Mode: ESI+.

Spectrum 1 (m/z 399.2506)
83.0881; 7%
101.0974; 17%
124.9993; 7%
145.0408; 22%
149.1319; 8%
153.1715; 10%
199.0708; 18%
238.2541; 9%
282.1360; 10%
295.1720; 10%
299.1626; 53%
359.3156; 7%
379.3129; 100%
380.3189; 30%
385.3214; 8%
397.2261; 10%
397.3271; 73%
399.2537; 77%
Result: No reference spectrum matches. No confident formula. Low-mass fragments fit 149.1319 C11H17+. Elutes at 6.1 min.

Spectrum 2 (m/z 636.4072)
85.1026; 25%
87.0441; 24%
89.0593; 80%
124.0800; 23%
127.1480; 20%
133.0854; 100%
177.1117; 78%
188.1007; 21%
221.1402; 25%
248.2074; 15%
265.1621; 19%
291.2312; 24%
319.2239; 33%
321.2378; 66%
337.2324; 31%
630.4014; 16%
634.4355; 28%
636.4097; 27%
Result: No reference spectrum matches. No confident formula. Low-mass fragments fit 127.1480 C9H19+, 89.0593 C4H9O2+, 87.0441 C4H7O2+. Possible markers: 89.0593 (polyethylene glycol unit). Elutes at 6.1 min.

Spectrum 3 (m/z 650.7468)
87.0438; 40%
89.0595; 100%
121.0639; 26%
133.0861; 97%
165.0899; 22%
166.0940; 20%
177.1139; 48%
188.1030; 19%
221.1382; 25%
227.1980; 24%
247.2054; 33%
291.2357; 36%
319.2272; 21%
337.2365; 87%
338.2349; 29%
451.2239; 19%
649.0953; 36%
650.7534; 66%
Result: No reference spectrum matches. No confident formula. Low-mass fragments fit 133.0861 C6H13O3+, 89.0595 C4H9O2+, 87.0438 C4H7O2+. Possible markers: 133.0861 (polyethylene glycol unit), 89.0595 (polyethylene glycol unit). Elutes at 6.1 min.

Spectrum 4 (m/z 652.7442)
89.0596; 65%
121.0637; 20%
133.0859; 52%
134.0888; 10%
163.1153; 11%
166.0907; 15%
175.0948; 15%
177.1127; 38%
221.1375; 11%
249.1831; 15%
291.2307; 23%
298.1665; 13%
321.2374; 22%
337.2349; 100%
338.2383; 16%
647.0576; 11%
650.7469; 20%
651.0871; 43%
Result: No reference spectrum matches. No confident formula. Low-mass fragments fit 133.0859 C6H13O3+, 89.0596 C4H9O2+. Possible markers: 133.0859 (polyethylene glycol unit), 89.0596 (polyethylene glycol unit). Elutes at 6.2 min.

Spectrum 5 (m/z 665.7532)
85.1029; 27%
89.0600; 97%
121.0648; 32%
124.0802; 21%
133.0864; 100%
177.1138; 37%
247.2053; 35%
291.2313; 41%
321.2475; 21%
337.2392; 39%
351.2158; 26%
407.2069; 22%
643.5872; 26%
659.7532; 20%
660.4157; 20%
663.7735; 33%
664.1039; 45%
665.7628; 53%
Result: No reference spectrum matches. No confident formula. Low-mass fragments fit 133.0864 C6H13O3+, 121.0648 C8H9O+, 89.0600 C4H9O2+. Possible markers: 133.0864 (polyethylene glycol unit), 89.0600 (polyethylene glycol unit). Elutes at 6.2 min.

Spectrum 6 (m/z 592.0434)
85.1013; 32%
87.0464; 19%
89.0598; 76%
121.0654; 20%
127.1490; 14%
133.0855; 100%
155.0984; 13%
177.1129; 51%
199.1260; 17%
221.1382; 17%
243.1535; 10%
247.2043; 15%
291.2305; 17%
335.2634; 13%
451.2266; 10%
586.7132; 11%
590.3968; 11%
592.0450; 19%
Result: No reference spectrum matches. No confident formula. Low-mass fragments fit 121.0654 C8H9O+, 89.0598 C4H9O2+, 85.1013 C6H13+. Possible markers: 89.0598 (polyethylene glycol unit). Elutes at 6.2 min.

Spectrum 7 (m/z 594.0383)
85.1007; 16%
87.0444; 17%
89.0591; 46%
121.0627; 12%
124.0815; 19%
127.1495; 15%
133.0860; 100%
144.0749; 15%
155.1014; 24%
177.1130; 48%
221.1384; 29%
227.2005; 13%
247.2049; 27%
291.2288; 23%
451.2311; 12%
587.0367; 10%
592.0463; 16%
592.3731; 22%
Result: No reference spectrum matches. No confident formula. Low-mass fragments fit 133.0860 C6H13O3+, 89.0591 C4H9O2+, 87.0444 C4H7O2+, 85.1007 C6H13+. Possible markers: 133.0860 (polyethylene glycol unit), 89.0591 (polyethylene glycol unit). Elutes at 6.2 min.

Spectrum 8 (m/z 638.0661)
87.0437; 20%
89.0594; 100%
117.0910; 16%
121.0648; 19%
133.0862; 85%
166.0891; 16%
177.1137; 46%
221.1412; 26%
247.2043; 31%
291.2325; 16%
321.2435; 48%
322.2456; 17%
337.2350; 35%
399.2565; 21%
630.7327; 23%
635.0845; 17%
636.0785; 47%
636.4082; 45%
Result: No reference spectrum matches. No confident formula. Low-mass fragments fit 133.0862 C6H13O3+, 121.0648 C8H9O+, 117.0910 C6H13O2+, 89.0594 C4H9O2+, 87.0437 C4H7O2+. Possible markers: 133.0862 (polyethylene glycol unit), 89.0594 (polyethylene glycol unit). Elutes at 6.2 min.

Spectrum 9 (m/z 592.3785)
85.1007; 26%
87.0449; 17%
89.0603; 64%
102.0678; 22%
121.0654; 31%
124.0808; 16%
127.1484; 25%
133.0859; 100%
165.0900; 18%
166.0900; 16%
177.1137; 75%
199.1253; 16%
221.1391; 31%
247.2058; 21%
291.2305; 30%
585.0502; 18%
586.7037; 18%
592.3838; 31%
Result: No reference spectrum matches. No confident formula. Low-mass fragments fit 133.0859 C6H13O3+, 127.1484 C9H19+, 121.0654 C8H9O+, 89.0603 C4H9O2+, 87.0449 C4H7O2+, 85.1007 C6H13+. Possible markers: 133.0859 (polyethylene glycol unit), 89.0603 (polyethylene glycol unit). Elutes at 6.2 min.

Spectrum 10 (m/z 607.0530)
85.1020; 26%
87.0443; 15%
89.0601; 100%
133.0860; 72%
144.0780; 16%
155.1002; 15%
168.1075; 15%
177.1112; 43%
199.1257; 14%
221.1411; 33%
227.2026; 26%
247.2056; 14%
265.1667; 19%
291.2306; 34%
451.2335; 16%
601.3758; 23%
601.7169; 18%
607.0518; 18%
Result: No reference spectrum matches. No confident formula. Low-mass fragments fit 133.0860 C6H13O3+, 89.0601 C4H9O2+, 87.0443 C4H7O2+, 85.1020 C6H13+. Possible markers: 133.0860 (polyethylene glycol unit), 89.0601 (polyethylene glycol unit). Elutes at 6.2 min.

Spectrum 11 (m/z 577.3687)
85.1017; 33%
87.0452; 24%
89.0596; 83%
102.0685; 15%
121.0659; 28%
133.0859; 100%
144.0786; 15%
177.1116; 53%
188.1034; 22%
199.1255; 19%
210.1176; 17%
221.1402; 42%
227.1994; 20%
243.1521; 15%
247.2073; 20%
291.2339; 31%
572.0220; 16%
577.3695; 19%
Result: Tentative composition C28H58KO9+. This scan alone may not settle the call. Elutes at 6.2 min.

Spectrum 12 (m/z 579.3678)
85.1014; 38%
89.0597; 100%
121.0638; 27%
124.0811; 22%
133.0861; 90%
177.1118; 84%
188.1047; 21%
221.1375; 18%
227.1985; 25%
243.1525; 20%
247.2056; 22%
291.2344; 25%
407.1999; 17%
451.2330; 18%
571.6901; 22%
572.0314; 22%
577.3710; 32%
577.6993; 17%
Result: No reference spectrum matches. No confident formula. Low-mass fragments fit 133.0861 C6H13O3+, 89.0597 C4H9O2+, 85.1014 C6H13+. Possible markers: 133.0861 (polyethylene glycol unit), 89.0597 (polyethylene glycol unit). Elutes at 6.2 min.

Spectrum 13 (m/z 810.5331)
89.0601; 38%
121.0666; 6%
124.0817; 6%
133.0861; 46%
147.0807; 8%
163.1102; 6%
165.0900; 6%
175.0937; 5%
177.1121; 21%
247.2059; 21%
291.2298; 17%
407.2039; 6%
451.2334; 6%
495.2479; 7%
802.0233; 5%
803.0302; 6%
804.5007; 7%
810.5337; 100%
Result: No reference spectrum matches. No confident formula. Low-mass fragments fit 133.0861 C6H13O3+, 89.0601 C4H9O2+. Possible markers: 133.0861 (polyethylene glycol unit), 89.0601 (polyethylene glycol unit). Elutes at 6.2 min.

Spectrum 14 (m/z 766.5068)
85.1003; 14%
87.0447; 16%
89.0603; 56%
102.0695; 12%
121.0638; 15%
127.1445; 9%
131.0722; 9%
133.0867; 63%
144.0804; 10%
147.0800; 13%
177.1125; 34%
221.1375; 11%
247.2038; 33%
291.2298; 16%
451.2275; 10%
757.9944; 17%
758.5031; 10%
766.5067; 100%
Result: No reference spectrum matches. No confident formula. Low-mass fragments fit 144.0804 C10H10N+, 89.0603 C4H9O2+, 87.0447 C4H7O2+, 85.1003 C6H13+. Possible markers: 89.0603 (polyethylene glycol unit). Elutes at 6.2 min.

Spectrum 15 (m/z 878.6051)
89.0604; 7% = C4H9O2+
133.0862; 11% = C6H13O3+
177.1134; 4%
227.2007; 100% = C14H27O2+
228.2041; 17%
861.5762; 3%
862.5814; 2%
876.5699; 3%
877.0776; 3%
878.6049; 77% = C42H88NO17+ precursor
Result: [M+NH4]+ of C42H84O17; probably CCCCCCCCCCCC(=O)OCCOCCOCCOCCOCCOCCOCCOCCOCCOCCOCCOCCOCCOCCOCCO or a near isomer. Likely class: Fatty Acyls. Elutes at 6.2 min.
Structure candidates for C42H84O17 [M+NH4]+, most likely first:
  0.76 CCCCCCCCCCCC(=O)OCCOCCOCCOCCOCCOCCOCCOCCOCCOCCOCCOCCOCCOCCOCCO
  0.24 other

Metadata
Organism or sample type: Homo sapiens
MS platform: maXis impact HD
Preparation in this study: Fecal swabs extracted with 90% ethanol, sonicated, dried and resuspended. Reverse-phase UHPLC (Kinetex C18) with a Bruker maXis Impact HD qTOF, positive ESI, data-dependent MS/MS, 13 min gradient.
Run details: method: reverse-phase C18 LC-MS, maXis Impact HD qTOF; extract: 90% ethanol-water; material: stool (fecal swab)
Project: American Gut Phase 1 - Metabolomics
Repository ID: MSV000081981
